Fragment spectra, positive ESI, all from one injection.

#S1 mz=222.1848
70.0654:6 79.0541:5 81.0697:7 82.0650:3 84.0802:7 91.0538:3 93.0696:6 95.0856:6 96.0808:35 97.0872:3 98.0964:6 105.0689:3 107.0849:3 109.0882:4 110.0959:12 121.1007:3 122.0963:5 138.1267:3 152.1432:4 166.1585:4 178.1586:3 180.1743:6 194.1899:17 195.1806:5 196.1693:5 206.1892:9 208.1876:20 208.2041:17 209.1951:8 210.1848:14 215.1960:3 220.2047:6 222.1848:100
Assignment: Neutral losses: CO to 194.1899, C2H2O to 180.1743. Main product ions: 194.1899 C13H24N+, 96.0808 C6H10N+. Likely formula C14H23NO ([M+H]+, ion C14H24NO+). Observed at 5.6 min.

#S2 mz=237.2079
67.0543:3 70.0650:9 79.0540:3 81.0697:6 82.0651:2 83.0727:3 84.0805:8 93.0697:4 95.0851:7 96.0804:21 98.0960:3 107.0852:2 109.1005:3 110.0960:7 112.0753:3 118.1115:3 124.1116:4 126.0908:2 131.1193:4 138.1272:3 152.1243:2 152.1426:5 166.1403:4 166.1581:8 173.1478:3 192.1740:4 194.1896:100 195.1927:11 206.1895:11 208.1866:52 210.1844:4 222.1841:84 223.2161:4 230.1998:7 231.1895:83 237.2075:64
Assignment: Small ions: 110.0960 C7H12N+, 96.0804 C6H10N+, 84.0805 C5H10N+, 70.0650 C4H8N+. No confident formula. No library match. Observed at 5.7 min.

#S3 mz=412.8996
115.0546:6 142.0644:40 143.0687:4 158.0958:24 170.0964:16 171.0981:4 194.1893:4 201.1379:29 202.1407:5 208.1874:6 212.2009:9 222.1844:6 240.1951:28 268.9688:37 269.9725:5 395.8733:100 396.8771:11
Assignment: Neutral losses: NH3 to 395.8733. Small ions: 170.0964 C12H12N+, 158.0958 C11H12N+, 115.0546 C9H7+. No confident formula. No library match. Observed at 5.7 min.

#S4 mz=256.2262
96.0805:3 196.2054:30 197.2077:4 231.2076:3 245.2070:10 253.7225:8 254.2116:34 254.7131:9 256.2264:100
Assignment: Neutral losses: C2H4O2 to 196.2054. Assigned ions: 196.2054 C13H26N+, 96.0805 C6H10N+. Tentative composition C15H30NO2+. Observed at 5.7 min.

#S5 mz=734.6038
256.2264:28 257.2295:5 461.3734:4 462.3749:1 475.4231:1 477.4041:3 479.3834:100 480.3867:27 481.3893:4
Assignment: Candidate ion formulas, none certain: C41H85NO7P+ (93% of fragment height). Top candidate: [M+H]+ of C41H84NO7P. If C41H85NO7P+: fragment formulas: 479.3834 C26H56O5P+, 256.2264 C15H30NO2+. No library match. Observed at 5.7 min.

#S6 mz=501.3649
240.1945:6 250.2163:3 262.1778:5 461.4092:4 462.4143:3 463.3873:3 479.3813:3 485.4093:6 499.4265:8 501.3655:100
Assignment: Tentative composition C28H50N2NaO4+. This ion alone may not settle the call. Observed at 5.7 min.

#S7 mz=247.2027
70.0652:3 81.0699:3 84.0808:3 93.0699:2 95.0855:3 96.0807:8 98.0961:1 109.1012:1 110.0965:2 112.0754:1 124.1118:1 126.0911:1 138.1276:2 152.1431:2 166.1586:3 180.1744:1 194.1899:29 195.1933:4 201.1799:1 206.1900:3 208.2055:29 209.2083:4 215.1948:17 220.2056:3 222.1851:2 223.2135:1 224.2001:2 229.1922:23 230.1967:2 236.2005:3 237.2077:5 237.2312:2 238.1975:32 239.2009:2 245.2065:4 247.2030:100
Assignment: Neutral losses: H2O to 229.1922. Small ions: 95.0855 C7H11+, 84.0808 C5H10N+, 81.0699 C6H9+, 70.0652 C4H8N+. No confident formula. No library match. Observed at 5.8 min.

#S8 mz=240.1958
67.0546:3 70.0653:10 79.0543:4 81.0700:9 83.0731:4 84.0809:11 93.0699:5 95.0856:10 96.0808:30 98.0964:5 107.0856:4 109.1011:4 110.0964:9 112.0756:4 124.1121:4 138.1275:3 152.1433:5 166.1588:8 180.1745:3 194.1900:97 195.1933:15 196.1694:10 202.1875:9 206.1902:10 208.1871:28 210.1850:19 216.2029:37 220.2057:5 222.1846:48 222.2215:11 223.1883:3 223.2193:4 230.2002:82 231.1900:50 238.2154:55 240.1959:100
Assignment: Neutral losses: H2O to 222.1846, CH2O to 210.1850, CH2O2 to 194.1900. Main product ions: 222.1846 C14H24NO+, 194.1900 C13H24N+, 96.0808 C6H10N+. Tentative composition C14H26NO2+. Observed at 5.9 min.

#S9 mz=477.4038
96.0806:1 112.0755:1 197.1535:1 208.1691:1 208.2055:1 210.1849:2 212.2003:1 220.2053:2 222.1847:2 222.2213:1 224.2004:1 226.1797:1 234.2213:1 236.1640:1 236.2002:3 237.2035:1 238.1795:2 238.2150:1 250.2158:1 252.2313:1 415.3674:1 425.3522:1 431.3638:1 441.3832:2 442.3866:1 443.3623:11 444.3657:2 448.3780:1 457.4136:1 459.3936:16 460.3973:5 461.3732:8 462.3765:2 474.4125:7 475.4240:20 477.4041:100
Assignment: Neutral losses: H2O to 459.3936, 2 H2O to 441.3832. Likely formula C29H52N2O3 ([M+H]+, ion C29H53N2O3+). Observed at 5.9 min.

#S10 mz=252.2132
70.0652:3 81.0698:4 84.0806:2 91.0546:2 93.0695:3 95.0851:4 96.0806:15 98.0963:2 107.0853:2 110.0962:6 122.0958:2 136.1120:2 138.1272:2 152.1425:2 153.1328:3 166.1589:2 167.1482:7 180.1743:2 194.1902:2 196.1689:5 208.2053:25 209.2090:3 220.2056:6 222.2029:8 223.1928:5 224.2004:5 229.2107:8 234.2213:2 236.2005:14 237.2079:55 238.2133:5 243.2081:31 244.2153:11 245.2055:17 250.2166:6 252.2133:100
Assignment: Neutral losses: CH2O to 222.2029. No confident formula. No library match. Observed at 5.9 min.

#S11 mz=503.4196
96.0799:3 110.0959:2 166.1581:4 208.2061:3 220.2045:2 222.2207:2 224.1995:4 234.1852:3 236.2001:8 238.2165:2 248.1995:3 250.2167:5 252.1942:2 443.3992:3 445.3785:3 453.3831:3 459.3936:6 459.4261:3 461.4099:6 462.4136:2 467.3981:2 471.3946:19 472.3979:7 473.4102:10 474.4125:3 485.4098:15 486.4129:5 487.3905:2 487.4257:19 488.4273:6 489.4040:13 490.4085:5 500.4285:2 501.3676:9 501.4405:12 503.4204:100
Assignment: Neutral losses: H2O to 485.4098, CH2O to 473.4102, CH4O to 471.3946, C2H2O to 461.4099. Peaks explained: 489.4040 C30H53N2O3+, 485.4098 C31H53N2O2+, 473.4102 C30H53N2O2+, 471.3946 C30H51N2O2+. Tentative composition C31H55N2O3+. Observed at 6.0 min.

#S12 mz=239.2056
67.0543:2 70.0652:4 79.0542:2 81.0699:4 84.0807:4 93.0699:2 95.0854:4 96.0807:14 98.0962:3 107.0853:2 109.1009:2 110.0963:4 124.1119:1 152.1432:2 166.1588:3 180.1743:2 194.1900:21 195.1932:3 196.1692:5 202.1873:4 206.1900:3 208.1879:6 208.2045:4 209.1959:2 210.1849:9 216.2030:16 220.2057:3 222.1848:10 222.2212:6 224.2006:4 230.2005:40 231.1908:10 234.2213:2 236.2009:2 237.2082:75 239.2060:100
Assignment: No confident formula. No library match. Observed at 6.0 min.

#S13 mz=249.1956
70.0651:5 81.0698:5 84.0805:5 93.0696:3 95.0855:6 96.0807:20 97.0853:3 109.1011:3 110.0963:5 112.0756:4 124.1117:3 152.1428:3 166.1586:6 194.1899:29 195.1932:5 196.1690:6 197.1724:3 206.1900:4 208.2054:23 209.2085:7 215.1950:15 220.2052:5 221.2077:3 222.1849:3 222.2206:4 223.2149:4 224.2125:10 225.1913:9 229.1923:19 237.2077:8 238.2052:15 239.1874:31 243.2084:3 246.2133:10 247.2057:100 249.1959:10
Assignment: Small ions: 166.1586 C11H20N+, 96.0807 C6H10N+, 95.0855 C7H11+, 84.0805 C5H10N+, 81.0698 C6H9+. No confident formula. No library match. Observed at 6.0 min.

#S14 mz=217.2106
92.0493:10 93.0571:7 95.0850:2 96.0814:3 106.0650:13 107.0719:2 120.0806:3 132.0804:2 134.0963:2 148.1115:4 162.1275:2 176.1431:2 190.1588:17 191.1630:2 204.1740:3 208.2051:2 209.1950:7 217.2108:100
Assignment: No confident formula. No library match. Observed at 6.0 min.

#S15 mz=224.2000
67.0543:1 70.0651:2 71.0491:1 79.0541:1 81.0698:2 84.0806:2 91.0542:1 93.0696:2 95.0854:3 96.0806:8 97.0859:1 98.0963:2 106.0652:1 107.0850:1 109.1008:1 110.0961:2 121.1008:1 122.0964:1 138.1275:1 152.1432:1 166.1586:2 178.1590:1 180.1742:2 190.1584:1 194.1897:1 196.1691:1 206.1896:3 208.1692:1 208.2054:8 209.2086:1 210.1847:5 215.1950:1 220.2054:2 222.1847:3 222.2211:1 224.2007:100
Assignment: Neutral losses: H2O to 206.1896, C2H4 to 196.1691, CH2O to 194.1897. Main product ions: 210.1847 C13H24NO+, 206.1896 C14H24N+, 110.0961 C7H12N+, 96.0806 C6H10N+, 95.0854 C7H11+, 81.0698 C6H9+. Composition C14H26NO+; not identified further. Observed at 6.0 min.

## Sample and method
Organism or sample type: Xestospongia (sponge)
Run details: material: frozen sponge tissue; extract: dichloromethane-methanol (1:1); setting: Solomon Islands; method: C18 reversed phase, positive ESI, Bruker ImpactII Qq-TOF
Data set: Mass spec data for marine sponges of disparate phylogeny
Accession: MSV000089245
